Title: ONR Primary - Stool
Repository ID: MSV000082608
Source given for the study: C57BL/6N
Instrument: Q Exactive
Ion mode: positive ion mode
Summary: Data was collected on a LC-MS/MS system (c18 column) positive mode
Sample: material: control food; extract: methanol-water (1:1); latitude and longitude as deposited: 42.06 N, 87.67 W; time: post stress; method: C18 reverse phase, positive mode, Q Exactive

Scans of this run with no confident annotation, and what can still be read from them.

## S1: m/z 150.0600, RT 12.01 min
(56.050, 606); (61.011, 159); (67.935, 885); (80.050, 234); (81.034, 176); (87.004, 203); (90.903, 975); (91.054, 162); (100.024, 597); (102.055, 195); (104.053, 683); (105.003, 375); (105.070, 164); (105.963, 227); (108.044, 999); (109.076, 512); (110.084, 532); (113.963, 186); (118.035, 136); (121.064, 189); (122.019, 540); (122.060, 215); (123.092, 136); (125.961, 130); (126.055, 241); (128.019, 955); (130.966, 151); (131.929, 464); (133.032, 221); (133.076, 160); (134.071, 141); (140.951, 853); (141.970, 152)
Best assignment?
Mass differences fit CH4O to 118.035, C2H7N to 105.003. Fragments with one fitting formula: 102.055 C4H8NO2+, 56.050 C3H6N+. No formula scored well. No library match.

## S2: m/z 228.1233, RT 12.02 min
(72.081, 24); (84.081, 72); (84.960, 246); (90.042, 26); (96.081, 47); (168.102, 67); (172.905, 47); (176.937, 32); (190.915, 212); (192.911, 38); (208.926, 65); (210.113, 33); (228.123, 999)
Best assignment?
Best ion formula, uncertain: C11H18NO4+. This scan alone may not settle the call.

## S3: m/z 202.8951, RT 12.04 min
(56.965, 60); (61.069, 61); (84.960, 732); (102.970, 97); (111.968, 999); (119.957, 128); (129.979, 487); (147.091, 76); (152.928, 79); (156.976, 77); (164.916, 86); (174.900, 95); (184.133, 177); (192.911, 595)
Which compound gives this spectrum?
Reads as inorganic or metal-containing ion. Confidence 0.80.
